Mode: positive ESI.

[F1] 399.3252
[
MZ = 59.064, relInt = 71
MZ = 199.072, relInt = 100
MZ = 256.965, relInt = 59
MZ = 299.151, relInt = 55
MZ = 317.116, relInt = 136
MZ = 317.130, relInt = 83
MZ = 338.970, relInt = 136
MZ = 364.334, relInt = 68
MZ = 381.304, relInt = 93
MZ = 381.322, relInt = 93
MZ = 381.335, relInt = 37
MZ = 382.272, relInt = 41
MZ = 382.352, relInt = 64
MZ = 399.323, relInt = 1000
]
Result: The ion is C27H43O2+. This scan alone may not settle the call. Retention time: 3.2 min.

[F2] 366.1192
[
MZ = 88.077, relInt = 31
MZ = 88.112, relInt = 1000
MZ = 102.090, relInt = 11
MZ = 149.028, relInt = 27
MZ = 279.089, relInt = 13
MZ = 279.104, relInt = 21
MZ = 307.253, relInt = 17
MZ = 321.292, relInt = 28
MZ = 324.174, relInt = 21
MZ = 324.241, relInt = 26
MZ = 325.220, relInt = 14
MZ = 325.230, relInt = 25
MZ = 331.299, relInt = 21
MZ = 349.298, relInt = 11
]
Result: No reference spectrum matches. Ranked ion formulas (unconfirmed): C12H25NNaO8S+, score 0.33. By mass alone: 88.112 C5H14N+. Retention time: 3.2 min.

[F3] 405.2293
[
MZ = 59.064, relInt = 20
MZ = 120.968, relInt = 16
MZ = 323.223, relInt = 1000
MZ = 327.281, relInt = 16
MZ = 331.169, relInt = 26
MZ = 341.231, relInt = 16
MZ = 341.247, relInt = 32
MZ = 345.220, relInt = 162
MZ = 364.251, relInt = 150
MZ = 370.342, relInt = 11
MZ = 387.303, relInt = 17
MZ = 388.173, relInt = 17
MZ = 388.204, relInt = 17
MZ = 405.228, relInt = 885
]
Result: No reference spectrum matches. Ranked ion formulas (unconfirmed): C24H29N4O2+, score 0.28; C23H34ClN2O2+, score 0.11. Retention time: 3.3 min.

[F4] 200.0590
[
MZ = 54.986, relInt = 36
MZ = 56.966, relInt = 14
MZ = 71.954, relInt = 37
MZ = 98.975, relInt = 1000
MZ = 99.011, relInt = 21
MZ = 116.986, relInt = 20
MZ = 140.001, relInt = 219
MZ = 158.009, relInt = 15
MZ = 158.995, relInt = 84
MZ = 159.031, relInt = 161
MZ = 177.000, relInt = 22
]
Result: Likely calcium adduct ion: CaC7H14NO3+. Estimated probability 0.58. Retention time: 3.6 min.

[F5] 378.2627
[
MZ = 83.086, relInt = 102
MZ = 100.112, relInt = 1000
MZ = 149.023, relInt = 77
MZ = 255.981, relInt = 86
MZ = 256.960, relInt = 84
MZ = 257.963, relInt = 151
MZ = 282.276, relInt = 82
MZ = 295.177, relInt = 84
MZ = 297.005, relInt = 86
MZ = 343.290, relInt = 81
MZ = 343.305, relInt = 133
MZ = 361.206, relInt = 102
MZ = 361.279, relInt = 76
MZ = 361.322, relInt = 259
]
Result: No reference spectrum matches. Ranked ion formulas (unconfirmed): C22H36NO4+, score 0.23. By mass alone: 100.112 C6H14N+. Retention time: 3.6 min.

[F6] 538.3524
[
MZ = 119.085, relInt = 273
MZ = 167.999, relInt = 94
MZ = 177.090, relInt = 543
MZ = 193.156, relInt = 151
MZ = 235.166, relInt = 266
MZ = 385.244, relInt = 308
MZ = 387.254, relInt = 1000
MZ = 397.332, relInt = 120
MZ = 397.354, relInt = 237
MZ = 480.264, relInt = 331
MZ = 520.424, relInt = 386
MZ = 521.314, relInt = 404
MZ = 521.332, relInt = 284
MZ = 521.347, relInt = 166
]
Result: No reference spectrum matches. No formula scored well. Neutral losses: C2H8NO4P to 397.332. By mass alone: 119.085 C9H11+. Retention time: 3.7 min.

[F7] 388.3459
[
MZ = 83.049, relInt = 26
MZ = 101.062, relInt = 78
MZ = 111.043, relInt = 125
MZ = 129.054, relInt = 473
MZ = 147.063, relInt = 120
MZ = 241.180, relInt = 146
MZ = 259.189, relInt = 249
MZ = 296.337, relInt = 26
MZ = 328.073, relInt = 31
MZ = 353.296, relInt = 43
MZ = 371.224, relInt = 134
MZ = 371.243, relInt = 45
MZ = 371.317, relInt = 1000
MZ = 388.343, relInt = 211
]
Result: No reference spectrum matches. No formula scored well. Neutral losses: NH3 to 371.317. By mass alone: 129.054 C6H9O3+. Retention time: 3.7 min.

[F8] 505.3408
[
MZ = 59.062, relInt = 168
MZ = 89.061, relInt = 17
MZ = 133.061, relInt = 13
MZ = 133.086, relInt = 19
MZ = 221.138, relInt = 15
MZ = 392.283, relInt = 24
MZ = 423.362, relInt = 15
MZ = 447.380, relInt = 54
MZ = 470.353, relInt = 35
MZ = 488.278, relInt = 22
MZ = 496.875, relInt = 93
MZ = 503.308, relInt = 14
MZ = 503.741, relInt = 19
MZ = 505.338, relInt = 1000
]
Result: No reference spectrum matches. No formula scored well. By mass alone: 133.086 C6H13O3+. Retention time: 3.7 min.

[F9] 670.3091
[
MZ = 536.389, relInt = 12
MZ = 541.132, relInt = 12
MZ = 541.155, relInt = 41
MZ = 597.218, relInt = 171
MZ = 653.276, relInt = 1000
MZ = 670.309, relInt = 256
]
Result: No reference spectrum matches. Ranked ion formulas (unconfirmed): C32H48NO14+, score 0.17. Retention time: 3.8 min.

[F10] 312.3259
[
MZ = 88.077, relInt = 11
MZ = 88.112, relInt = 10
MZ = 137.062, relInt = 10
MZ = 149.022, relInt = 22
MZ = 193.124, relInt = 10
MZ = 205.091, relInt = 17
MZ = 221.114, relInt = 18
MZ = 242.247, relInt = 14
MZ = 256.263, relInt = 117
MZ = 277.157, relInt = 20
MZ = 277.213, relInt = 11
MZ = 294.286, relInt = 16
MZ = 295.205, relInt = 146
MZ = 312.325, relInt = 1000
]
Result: Ion C20H42NO+, likely [M+H]+ of C20H41NO; structure open. Retention time: 3.8 min.

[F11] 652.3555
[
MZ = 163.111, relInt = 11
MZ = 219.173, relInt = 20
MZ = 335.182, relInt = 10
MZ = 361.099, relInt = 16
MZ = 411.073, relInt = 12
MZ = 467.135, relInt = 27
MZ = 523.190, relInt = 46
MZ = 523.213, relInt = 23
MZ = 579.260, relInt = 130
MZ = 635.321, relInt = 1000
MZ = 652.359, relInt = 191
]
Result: Tentative composition C34H56NO7P2+. Estimated probability 0.57. Retention time: 3.8 min.
Peaks:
- 635.321 C34H53O7P2+ (NH3 lost)
- 579.260 C30H45O7P2+ (C4H11N lost)

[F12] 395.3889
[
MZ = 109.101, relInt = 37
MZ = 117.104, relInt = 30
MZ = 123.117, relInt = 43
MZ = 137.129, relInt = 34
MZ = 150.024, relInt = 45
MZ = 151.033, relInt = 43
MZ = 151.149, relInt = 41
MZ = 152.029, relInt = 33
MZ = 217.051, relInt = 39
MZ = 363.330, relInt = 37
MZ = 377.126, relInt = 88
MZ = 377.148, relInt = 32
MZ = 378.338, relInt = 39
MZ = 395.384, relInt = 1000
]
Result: Tentative composition C26H51O2+. This scan alone may not settle the call. Retention time: 3.8 min.

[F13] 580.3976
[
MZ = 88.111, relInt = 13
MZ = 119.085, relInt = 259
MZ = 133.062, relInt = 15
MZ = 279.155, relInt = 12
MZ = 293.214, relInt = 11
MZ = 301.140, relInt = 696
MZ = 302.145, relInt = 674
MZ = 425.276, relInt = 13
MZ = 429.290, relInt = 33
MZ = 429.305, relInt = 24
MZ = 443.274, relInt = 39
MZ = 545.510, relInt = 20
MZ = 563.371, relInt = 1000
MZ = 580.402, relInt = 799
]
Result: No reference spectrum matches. No formula scored well. Neutral losses: NH3 to 563.371. By mass alone: 119.085 C9H11+. Retention time: 4.0 min.

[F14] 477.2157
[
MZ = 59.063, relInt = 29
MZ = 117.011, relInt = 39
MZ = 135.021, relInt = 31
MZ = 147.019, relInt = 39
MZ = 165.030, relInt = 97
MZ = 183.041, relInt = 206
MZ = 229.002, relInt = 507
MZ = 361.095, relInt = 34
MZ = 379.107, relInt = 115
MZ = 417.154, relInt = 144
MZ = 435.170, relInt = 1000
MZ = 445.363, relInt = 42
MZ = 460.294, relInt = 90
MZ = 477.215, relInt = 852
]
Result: Tentative composition C22H39O7P2+. Estimated probability 0.74. Retention time: 4.0 min.
Peaks:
- 477.215 precursor
- 435.170 C19H33O7P2+ (C3H6 lost)
- 379.107 C15H25O7P2+ (C7H14 lost)
- 229.002 C5H11O6P2+
- 165.030 C5H10O4P+

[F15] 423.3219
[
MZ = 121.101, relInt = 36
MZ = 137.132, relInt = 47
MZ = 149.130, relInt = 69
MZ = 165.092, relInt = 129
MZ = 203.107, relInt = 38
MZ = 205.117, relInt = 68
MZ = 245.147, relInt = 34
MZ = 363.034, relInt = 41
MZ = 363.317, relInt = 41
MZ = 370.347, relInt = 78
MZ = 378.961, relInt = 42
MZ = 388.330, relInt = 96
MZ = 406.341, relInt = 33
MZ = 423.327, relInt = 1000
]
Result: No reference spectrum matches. No formula scored well. By mass alone: 137.132 C10H17+, 121.101 C9H13+. Retention time: 4.0 min.

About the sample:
Source: Mus musculus
Treatment: high-fat diet
Material: sciatic nerve
Strain: C57BL/6
Time: 24 weeks of age
Dataset: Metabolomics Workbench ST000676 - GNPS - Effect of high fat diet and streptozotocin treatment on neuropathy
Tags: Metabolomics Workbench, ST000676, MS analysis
